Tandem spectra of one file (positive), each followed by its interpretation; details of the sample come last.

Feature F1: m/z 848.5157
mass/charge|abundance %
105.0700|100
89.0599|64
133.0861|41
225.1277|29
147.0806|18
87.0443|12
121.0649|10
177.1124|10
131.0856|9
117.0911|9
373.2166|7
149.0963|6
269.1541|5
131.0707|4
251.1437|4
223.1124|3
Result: C46H74NO13+; most likely C46H70O13 as [M+NH4]+. No structure assigned. Confidence 0.71. Retention 655 s.
Candidates for C46H70O13 [M+NH4]+, with the chance of each: CC(OCCOCCOCCOCCOCCOCCOCCOCCOCCOCCOCCOCCOc1ccc(C(C)c2ccccc2)cc1)c1ccccc1 (in silico): 11%; other: 89%
Fragment ions: 87.0443: C4H7O2+; 105.0700: C8H9+; 117.0911: C6H13O2+; 121.0649: C8H9O+; 131.0707: C6H11O3+; 131.0856: C10H11+; 147.0806: C10H11O+; 149.0963: C10H13O+; 225.1277: C16H17O+; 269.1541: C18H21O2+; 373.2166: C26H29O2+

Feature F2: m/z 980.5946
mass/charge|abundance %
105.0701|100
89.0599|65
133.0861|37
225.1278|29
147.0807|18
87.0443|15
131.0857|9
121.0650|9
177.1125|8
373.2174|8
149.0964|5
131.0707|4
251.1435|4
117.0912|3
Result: Small ions: 133.0861 C6H13O3+, 131.0857 C10H11+, 121.0650 C8H9O+, 105.0701 C8H9+, 89.0599 C4H9O2+, 87.0443 C4H7O2+. Possible markers: 133.0861 (polyethylene glycol unit), 89.0599 (polyethylene glycol unit). No confident formula. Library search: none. Retention 652 s.

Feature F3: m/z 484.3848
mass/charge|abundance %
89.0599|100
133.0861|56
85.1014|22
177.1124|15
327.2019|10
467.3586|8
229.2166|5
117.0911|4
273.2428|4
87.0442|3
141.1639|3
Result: [M+NH4]+ of C24H50O8; a weak lead is CCCCCCCCCCOCCOCCOCCOCCOCCOCCOCCO or something close to it. Class: Organooxygen compounds. Confidence 0.66. Retention 657 s.
Candidates for C24H50O8 [M+NH4]+, with the chance of each: CCCCCCCCCCOCCOCCOCCOCCOCCOCCOCCO: 66%; other: 34%
Fragment ions: 85.1014: C6H13+; 89.0599: C4H9O2+; 117.0911: C6H13O2+; 133.0861: C6H13O3+; 177.1124: C8H17O4+; 229.2166: C14H29O2+; 327.2019: C14H31O8+; 467.3586: C24H51O8+

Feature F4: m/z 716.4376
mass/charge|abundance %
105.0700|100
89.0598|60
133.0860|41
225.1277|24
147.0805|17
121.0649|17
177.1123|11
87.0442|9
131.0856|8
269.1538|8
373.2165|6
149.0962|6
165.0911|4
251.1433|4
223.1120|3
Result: Best ion formula, uncertain: C40H62NO10+. Confidence 0.57. Retention 658 s.
Fragment ions: 87.0442: C4H7O2+; 105.0700: C8H9+; 121.0649: C8H9O+; 131.0856: C10H11+; 147.0805: C10H11O+; 149.0962: C10H13O+; 165.0911: C10H13O2+; 225.1277: C16H17O+; 269.1538: C18H21O2+; 373.2165: C26H29O2+

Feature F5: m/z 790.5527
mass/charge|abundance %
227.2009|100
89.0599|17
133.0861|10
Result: [M+NH4]+ of C38H76O15; probably CCCCCCCCCCCC(=O)OCCOCCOCCOCCOCCOCCOCCOCCOCCOCCOCCOCCOCCO or a near isomer. Class: Fatty Acyls. Confidence 0.73. Retention 664 s.
Candidates for C38H76O15 [M+NH4]+, with the chance of each: CCCCCCCCCCCC(=O)OCCOCCOCCOCCOCCOCCOCCOCCOCCOCCOCCOCCOCCO: 73%; other: 27%
Fragment ions: 89.0599: C4H9O2+; 133.0861: C6H13O3+; 227.2009: C14H27O2+

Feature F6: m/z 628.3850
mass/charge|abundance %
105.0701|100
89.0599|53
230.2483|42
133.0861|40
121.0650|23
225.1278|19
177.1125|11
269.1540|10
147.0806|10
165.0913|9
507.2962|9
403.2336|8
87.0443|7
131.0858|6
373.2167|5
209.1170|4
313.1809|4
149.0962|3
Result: Formula candidates: C36H54NO8+ 0.88. If C36H54NO8+: fragment formulas: 507.2962 C28H43O8+, 403.2336 C20H35O8+, 269.1540 C18H21O2+, 230.2483 C14H32NO+, 225.1278 C16H17O+, 165.0913 C10H13O2+, 147.0806 C10H11O+, 131.0858 C10H11+, 121.0650 C8H9O+, 105.0701 C8H9+, 87.0443 C4H7O2+. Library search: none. Retention 662 s.

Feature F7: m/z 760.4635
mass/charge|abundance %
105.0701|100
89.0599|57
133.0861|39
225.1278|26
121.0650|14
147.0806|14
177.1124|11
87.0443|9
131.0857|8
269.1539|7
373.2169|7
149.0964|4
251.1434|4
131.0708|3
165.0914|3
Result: Small ions: 133.0861 C6H13O3+, 131.0857 C10H11+, 121.0650 C8H9O+, 105.0701 C8H9+, 89.0599 C4H9O2+, 87.0443 C4H7O2+. Possible markers: 133.0861 (polyethylene glycol unit), 89.0599 (polyethylene glycol unit). No confident formula. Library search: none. Retention 659 s.

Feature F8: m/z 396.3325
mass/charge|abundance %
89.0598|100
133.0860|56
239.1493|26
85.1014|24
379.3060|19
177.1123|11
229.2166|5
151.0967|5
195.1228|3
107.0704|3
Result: [M+NH4]+ of C20H42O6; a weak lead is 2-[2-[2-[2-(2-decoxyethoxy)ethoxy]ethoxy]ethoxy]ethanol, CCCCCCCCCCOCCOCCOCCOCCOCCO or something close to it. Class: Organooxygen compounds. Confidence 0.51. Retention 659 s.
Candidates for C20H42O6 [M+NH4]+, with the chance of each: 2-[2-[2-[2-(2-decoxyethoxy)ethoxy]ethoxy]ethoxy]ethanol, CCCCCCCCCCOCCOCCOCCOCCOCCO: 51%; CCCCC(C)CCCCOCCOCCOCCOCCOCCO: 6%; CCCCCCC(C)CCOCCOCCOCCOCCOCCO: 5%; CC(C)CCCCCCCOCCOCCOCCOCCOCCO: 4%; CCCCCC(C)CCCOCCOCCOCCOCCOCCO: 4%; other: 30%
Fragment ions: 85.1014: C6H13+; 89.0598: C4H9O2+; 133.0860: C6H13O3+; 151.0967: C6H15O4+; 177.1123: C8H17O4+; 239.1493: C10H23O6+; 379.3060: C20H43O6+

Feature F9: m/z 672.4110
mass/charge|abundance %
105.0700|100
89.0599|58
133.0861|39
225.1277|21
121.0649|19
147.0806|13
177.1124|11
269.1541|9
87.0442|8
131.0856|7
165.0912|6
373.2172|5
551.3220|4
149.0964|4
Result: Formula candidates: C38H58NO9+ 0.77. If C38H58NO9+: assigned ions: 551.3220 C30H47O9+, 269.1541 C18H21O2+, 225.1277 C16H17O+, 165.0912 C10H13O2+, 149.0964 C10H13O+, 147.0806 C10H11O+, 131.0856 C10H11+, 121.0649 C8H9O+, 105.0700 C8H9+, 87.0442 C4H7O2+. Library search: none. Retention 660 s.

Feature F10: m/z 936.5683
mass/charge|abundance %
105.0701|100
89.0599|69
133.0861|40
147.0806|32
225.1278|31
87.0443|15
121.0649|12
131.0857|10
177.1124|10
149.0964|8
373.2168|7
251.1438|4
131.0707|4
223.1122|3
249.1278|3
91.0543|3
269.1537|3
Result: Best ion formula, uncertain: C50H82NO15+. Confidence 0.53. Retention 652 s.
Fragment ions: 87.0443: C4H7O2+; 89.0599: C4H9O2+; 105.0701: C8H9+; 121.0649: C8H9O+; 131.0707: C6H11O3+; 131.0857: C10H11+; 133.0861: C6H13O3+; 147.0806: C10H11O+; 149.0964: C10H13O+; 177.1124: C8H17O4+; 225.1278: C16H17O+; 251.1438: C18H19O+; 373.2168: C26H29O2+

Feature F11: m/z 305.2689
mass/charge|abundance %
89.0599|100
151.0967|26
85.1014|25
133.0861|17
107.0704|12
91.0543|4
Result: [M+H]+ of C17H36O4; probably 2-[2-(2-undecoxyethoxy)ethoxy]ethanol, CCCCCCCCCCCOCCOCCOCCO or a near isomer. Class: Organooxygen compounds. Confidence 0.71. Retention 677 s.
Candidates for C17H36O4 [M+H]+, with the chance of each: 2-[2-(2-undecoxyethoxy)ethoxy]ethanol, CCCCCCCCCCCOCCOCCOCCO: 71%; 2-[2-[2-(8-methyldecoxy)ethoxy]ethoxy]ethanol, CCC(C)CCCCCCCOCCOCCOCCO: 3%; other: 26%
Fragment ions: 85.1014: C6H13+; 107.0704: C4H11O3+; 151.0967: C6H15O4+

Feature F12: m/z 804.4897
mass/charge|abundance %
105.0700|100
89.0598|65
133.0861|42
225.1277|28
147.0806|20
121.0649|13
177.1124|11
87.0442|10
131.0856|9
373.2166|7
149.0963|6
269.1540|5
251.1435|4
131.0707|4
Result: C44H70NO12+; most likely C44H66O12 as [M+NH4]+. No structure assigned. Confidence 0.72. Retention 656 s.
Fragment ions: 87.0442: C4H7O2+; 105.0700: C8H9+; 121.0649: C8H9O+; 131.0856: C10H11+; 147.0806: C10H11O+; 149.0963: C10H13O+; 225.1277: C16H17O+; 251.1435: C18H19O+; 269.1540: C18H21O2+; 373.2166: C26H29O2+

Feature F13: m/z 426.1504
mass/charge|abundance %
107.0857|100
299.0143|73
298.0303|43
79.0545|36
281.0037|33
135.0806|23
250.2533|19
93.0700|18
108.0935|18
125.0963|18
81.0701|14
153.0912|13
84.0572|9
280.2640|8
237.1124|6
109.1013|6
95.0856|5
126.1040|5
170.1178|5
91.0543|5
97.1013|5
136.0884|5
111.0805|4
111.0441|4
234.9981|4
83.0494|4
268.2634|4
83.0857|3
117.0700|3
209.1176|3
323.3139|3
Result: Small ions: 153.0912 C9H13O2+, 135.0806 C9H11O+, 125.0963 C8H13O+, 109.1013 C8H13+, 107.0857 C8H11+, 95.0856 C7H11+, 93.0700 C7H9+, 81.0701 C6H9+, 79.0545 C6H7+. Formula candidates: C27H21FNO3+ 0.08. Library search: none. Retention 664 s.

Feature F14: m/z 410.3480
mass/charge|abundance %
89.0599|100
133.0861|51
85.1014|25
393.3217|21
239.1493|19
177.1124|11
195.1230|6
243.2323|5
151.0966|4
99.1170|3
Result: [M+NH4]+ of C21H44O6; a weak lead is 2-[2-[2-[2-(2-undecoxyethoxy)ethoxy]ethoxy]ethoxy]ethanol, CCCCCCCCCCCOCCOCCOCCOCCOCCO or something close to it. Class: Organooxygen compounds. Confidence 0.66. Retention 675 s.
Candidates for C21H44O6 [M+NH4]+, with the chance of each: 2-[2-[2-[2-(2-undecoxyethoxy)ethoxy]ethoxy]ethoxy]ethanol, CCCCCCCCCCCOCCOCCOCCOCCOCCO: 66%; CC(C)CCCCCCCCOCCOCCOCCOCCOCCO: 5%; other: 29%
Fragment ions: 85.1014: C6H13+; 151.0966: C6H15O4+; 195.1230: C8H19O5+; 239.1493: C10H23O6+; 393.3217: C21H45O6+

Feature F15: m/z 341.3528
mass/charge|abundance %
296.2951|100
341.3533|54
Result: [M+H]+ of C21H44N2O; a weak lead is N-[3-(dimethylamino)propyl]hexadecanamide, CCCCCCCCCCCCCCCC(=O)NCCCN(C)C or something close to it. Class: Fatty Acyls. Confidence 0.69. Retention 666 s.
Candidates for C21H44N2O [M+H]+, with the chance of each: N-[3-(dimethylamino)propyl]hexadecanamide, CCCCCCCCCCCCCCCC(=O)NCCCN(C)C: 69%; other: 31%
Fragment ions: 296.2951: C19H38NO+; 341.3533: precursor

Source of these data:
Source given for the study: environmental samples
MS platform: Q Exactive
Study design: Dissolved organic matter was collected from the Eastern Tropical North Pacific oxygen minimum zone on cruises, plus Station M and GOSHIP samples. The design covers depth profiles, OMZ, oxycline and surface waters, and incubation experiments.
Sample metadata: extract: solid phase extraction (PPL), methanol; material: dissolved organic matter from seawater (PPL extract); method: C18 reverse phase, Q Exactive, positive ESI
Study: Lab ETNP 2017 and 2018
